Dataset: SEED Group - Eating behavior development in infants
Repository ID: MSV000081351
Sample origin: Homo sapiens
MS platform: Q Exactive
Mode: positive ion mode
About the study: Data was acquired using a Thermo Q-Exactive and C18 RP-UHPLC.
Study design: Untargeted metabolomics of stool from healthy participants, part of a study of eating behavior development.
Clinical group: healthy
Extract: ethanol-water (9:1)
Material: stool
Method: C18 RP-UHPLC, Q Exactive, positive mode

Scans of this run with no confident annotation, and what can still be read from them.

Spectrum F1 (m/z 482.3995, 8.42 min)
strong (>30%): 482.3988 [precursor]
medium (5-30%): 227.2005 [C14H27O2+]
weak (<5%): 206.1174 [C12H16NO2+] 199.1694 [C12H23O2+] 194.1169 [C11H16NO2+]
Result: Best ion formula, uncertain: C32H52NO2+. Another ion of the same compound would help confirm this. Estimated probability 0.63.

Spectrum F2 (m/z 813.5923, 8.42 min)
strong (>30%): 311.2935 [C20H39O2+]
medium (5-30%): 312.2968 133.0857 89.0596 [C4H9O2+]
weak (<5%): 177.1119 87.0440 57.0703
Result: [M+H]+ of C42H84O14; a weak lead is CCCCCCCCCCCCCCCCCC(=O)OCCOCCOCCOCCOCCOCCOCCOCCOCCOCCOCCOCCO or something close to it. Estimated probability 0.68.
Chance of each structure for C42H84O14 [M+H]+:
- CCCCCCCCCCCCCCCCCC(=O)OCCOCCOCCOCCOCCOCCOCCOCCOCCOCCOCCOCCO (68%)
- other (32%)

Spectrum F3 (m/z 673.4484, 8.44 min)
strong (>30%): 673.4492 [precursor]
medium (5-30%): 615.4440 407.1886 [C16H32NaO10+] 363.1621 [C14H28NaO9+]
weak (<5%): 616.4498 389.1786 [C16H30NaO9+] 349.1836 [C14H30NaO8+] 331.1721 [C14H28NaO7+] 305.1548 [C21H21O2+] 59.0494 [C3H7O+]
Result: [M+Na]+ of C34H66O11; a weak lead is CCCCCCCCCCCCCCCCCC(=O)OCCOCCOCCOCCOCCOCCOCCOCC(=O)O or something close to it. Class: Carboxylic acids and derivatives. Estimated probability 0.64.
Chance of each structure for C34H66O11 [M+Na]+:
- CCCCCCCCCCCCCCCCCC(=O)OCCOCCOCCOCCOCCOCCOCCOCC(=O)O (64%)
- other (36%)
